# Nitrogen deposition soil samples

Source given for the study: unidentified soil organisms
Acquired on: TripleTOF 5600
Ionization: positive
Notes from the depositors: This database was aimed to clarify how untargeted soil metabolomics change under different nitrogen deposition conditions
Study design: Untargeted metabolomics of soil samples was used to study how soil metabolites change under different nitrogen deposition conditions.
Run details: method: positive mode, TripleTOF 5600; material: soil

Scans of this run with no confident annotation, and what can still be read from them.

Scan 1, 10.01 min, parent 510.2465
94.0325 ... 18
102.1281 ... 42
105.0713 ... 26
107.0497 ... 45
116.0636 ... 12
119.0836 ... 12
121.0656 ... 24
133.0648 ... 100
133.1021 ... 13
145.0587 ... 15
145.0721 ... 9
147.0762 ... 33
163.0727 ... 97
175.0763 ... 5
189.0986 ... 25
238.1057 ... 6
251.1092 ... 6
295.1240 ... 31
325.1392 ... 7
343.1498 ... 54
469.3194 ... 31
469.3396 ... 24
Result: By mass alone: 133.1021 C10H13+, 102.1281 C6H16N+.

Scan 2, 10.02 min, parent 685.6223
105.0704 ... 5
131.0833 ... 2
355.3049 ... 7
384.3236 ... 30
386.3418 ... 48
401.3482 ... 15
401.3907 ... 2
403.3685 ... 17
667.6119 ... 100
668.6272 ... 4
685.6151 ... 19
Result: Precursor loses H2O to 667.6119. Peaks explained: 667.6119 C44H79N2O2+, 403.3685 C26H47N2O+, 386.3418 C26H44NO+, 384.3236 C26H42NO+, 105.0704 C8H9+. Likely formula C44H80N2O3 ([M+H]+, ion C44H81N2O3+). Likely class: Fatty Acyls.
Chance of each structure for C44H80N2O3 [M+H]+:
  CCCCCCCCCCCCCCCCCC(=O)NCc1cccc(CNC(=O)CCCCCCCCCCC(O)CCCCCC)c1 (0.16)
  CCCCCCCCCCCCCCCCCC(=O)NCc1cccc(CNC(=O)CCCCCCCCCCCCCCCCCO)c1 (in silico) (0.03)
  not listed (0.81)

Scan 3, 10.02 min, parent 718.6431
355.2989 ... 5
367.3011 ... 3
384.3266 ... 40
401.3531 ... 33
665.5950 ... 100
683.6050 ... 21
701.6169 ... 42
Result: Precursor loses NH3 to 701.6169, H2O + NH3 to 683.6050. Peaks explained: 701.6169 C44H81N2O4+, 665.5950 C44H77N2O2+, 401.3531 C26H45N2O+, 384.3266 C26H42NO+. Likely formula C44H80N2O4 ([M+NH4]+, ion C44H84N3O4+).
Chance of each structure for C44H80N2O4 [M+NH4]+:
  CCCCCCC(O)CCCCCCCCCCC(=O)NCc1cccc(CNC(=O)CCCCCCCCCCC(O)CCCCCC)c1 (0.30)
  CCCCCCC(O)CCCCCCCCCCC(=O)NCc1ccc(CNC(=O)CCCCCCCCCCC(O)CCCCCC)cc1 (0.08)
  not listed (0.62)

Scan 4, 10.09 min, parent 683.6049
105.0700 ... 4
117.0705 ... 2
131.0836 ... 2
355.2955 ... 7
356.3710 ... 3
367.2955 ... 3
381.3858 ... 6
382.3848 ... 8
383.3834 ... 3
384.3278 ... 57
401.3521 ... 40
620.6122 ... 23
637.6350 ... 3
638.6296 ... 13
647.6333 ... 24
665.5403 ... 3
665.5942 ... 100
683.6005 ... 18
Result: Precursor loses H2O to 665.5942, HCl to 647.6333. Tentative formulas, best first: C44H79N2O3+ (73% of fragment height).

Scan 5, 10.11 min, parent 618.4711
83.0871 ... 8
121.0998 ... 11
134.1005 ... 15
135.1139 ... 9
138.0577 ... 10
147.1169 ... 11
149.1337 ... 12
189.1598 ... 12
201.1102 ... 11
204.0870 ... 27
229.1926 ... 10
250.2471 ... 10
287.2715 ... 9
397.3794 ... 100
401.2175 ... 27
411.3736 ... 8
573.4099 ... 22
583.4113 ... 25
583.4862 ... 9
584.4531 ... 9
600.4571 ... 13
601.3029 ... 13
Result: Precursor loses H2O to 600.4571, C2H7N to 573.4099. Ion formula probably C37H64NO6+. This scan alone may not settle the call.

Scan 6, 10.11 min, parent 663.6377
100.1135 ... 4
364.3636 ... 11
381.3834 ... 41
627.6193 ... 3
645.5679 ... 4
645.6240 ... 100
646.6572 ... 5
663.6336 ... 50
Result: Precursor loses H2O to 645.6240. Likely formula C42H82N2O3 ([M+H]+, ion C42H83N2O3+).

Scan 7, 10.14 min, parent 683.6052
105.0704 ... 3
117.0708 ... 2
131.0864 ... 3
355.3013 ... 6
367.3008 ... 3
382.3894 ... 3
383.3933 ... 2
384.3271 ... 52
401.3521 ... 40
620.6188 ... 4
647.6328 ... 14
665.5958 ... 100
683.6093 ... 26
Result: Precursor loses H2O to 665.5958, HCl to 647.6328. Tentative formulas, best first: C44H79N2O3+ (80% of fragment height).

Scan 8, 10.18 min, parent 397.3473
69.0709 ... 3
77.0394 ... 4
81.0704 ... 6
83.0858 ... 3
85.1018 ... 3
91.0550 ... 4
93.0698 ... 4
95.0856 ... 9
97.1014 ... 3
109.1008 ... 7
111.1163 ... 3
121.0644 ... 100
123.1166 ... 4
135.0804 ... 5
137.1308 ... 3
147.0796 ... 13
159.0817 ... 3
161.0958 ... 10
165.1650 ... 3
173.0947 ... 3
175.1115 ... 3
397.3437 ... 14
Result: Likely formula C28H44O ([M+H]+, ion C28H45O+).
Chance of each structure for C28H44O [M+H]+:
  CC(C)C(C)CCC(C)C1CCC2C3CCC4=CC(=O)C=CC4(C)C3CCC12C (in silico) (0.10)
  CCC(CCC(C)C1CCC2C1CCC1C2CCC2=CC(=O)C=CC21C)C(C)C (0.06)
  not listed (0.84)

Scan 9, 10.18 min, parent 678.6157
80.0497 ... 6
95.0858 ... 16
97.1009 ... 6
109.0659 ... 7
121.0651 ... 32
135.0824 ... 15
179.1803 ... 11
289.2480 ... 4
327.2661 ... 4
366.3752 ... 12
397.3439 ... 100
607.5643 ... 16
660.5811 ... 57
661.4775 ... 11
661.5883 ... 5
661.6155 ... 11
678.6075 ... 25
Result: Tentative formulas, best first: C46H80NO2+ (84% of fragment height). Top candidate: [M+NH4]+ of C46H76O2. Assuming C46H80NO2+: peaks explained: 397.3439 C28H45O+, 121.0651 C8H9O+.

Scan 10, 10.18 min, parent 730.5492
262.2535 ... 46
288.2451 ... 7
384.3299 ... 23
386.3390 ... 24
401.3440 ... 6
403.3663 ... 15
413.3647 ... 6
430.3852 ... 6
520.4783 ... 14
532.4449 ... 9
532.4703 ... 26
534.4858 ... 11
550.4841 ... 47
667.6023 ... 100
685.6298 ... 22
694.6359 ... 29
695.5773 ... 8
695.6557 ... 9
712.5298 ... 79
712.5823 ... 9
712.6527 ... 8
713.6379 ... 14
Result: Precursor loses C6H12O6 to 550.4841. Fragment formulas: 550.4841 C34H64NO4+, 534.4858 C34H64NO3+, 520.4783 C33H62NO3+, 401.3440 C27H45O2+, 384.3299 C26H42NO+, 262.2535 C18H32N+. Ion formula probably C40H76NO10+.

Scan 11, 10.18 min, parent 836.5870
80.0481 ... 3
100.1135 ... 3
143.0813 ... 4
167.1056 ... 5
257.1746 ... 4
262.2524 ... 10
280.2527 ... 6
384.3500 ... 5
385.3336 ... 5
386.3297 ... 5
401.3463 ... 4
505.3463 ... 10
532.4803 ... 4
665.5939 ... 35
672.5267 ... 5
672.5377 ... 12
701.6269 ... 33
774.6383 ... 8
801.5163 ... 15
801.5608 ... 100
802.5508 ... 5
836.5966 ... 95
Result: Ion formula probably C47H82NO11+. This scan alone may not settle the call.

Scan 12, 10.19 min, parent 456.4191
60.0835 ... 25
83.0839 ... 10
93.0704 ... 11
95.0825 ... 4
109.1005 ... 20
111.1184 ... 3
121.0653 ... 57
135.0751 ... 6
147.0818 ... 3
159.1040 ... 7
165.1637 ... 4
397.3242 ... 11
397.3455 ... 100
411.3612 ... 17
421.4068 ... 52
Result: Precursor loses C2H7N to 411.3612, C3H9N to 397.3455. Ion formula probably C31H54NO+. This scan alone may not settle the call.

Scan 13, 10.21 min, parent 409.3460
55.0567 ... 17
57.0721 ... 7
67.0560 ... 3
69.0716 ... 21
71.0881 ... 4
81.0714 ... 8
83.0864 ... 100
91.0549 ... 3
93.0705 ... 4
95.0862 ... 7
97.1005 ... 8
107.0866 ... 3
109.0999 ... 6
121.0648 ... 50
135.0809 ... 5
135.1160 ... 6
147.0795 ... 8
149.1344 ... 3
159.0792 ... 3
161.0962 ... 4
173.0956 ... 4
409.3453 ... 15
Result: Assigned ions: 121.0648 C8H9O+, 83.0864 C6H11+. Tentatively CCC(C=CC(C)C1CCC2C3CCC4=CC(=O)C=CC4(C)C3CCC12C)C(C)C (C29H44O, [M+H]+). Likely class: Steroids and steroid derivatives.
Chance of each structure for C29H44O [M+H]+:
  CCC(C=CC(C)C1CCC2C3CCC4=CC(=O)C=CC4(C)C3CCC12C)C(C)C (0.58)
  CCC(C=CC(C)C1CCC2C3CC(=O)C4=CC=CCC4(C)C3CCC12C)C(C)C (0.06)
  CCC(C=CC(C)C1CCC2C3CCC4=CC=CC(=O)C4(C)C3CCC12C)C(C)C (0.05)
  not listed (0.31)

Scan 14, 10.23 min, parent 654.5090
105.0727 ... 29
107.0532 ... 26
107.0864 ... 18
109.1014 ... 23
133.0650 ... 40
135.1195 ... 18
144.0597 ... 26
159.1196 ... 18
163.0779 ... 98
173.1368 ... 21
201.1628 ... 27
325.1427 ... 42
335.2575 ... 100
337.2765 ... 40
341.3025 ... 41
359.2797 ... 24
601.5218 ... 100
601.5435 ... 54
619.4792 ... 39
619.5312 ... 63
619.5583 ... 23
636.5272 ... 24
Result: Ion formula probably C41H68NO5+.

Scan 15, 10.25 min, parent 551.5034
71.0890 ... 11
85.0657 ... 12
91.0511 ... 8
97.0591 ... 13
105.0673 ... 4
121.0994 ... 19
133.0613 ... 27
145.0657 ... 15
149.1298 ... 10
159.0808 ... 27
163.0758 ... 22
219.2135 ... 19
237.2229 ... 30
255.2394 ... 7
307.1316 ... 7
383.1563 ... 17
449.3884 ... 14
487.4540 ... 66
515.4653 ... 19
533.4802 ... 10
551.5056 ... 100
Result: Ion formula probably C35H67O4+. This scan alone may not settle the call.

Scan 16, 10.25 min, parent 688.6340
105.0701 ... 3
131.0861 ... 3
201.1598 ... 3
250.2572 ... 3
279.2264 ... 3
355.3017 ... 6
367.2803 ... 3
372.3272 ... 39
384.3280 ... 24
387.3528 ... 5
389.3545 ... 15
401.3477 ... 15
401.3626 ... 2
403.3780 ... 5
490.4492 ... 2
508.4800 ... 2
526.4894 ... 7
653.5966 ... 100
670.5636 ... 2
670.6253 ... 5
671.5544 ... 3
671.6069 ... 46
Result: Precursor loses NH3 to 671.6069, H2O + NH3 to 653.5966.

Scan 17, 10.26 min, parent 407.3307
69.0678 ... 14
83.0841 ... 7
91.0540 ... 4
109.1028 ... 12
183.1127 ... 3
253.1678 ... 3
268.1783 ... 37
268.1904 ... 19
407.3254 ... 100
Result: By mass alone: 109.1028 C8H13+, 83.0841 C6H11+.

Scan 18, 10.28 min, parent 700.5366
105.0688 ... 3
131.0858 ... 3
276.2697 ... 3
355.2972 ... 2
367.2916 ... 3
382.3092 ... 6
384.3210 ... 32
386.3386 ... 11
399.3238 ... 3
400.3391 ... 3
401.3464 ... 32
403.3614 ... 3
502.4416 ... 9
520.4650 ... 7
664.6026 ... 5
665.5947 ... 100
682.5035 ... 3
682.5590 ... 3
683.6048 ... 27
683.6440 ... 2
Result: Ion formula probably C39H74NO9+. Much of the strong signal is not assigned to this ion.

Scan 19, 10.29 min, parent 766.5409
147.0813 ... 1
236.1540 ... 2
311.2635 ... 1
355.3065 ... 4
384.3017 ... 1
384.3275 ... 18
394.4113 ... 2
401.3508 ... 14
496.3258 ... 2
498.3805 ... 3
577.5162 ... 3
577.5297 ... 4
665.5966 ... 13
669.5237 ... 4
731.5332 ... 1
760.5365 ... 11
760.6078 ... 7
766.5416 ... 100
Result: Probably HexCer 35:2;O4, C41H77NO10, as [M+Na]+. Another ion of the same compound would help confirm this.

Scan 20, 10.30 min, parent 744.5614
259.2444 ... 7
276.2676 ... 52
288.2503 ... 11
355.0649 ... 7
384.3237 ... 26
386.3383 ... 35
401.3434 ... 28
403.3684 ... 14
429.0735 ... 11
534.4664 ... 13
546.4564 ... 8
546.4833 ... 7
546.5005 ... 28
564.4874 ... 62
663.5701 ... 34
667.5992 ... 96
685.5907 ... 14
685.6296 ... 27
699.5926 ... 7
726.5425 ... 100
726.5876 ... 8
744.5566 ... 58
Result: Ion formula probably C41H78NO10+.

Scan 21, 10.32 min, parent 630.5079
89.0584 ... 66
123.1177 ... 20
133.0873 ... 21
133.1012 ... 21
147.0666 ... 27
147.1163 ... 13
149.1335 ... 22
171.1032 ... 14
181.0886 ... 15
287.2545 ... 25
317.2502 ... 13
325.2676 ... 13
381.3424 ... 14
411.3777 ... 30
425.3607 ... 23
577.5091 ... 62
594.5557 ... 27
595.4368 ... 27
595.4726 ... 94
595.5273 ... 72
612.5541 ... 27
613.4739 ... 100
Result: Precursor loses H2O + NH3 to 595.4726. Composition C39H68NO5+; not identified further. This scan alone may not settle the call.

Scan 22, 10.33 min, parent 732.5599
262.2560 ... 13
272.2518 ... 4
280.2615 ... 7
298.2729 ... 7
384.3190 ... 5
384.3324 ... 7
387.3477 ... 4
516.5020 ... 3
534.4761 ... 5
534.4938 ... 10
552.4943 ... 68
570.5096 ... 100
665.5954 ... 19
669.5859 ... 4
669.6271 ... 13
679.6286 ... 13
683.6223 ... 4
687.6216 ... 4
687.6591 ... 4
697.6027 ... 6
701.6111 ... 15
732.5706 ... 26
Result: Precursor loses C6H10O5 to 570.5096, C6H12O6 to 552.4943. Fragment formulas: 570.5096 C34H68NO5+, 552.4943 C34H66NO4+, 262.2560 C18H32N+. A weak lead: HexCer 34:1;O4, C40H77NO10, [M+H]+.
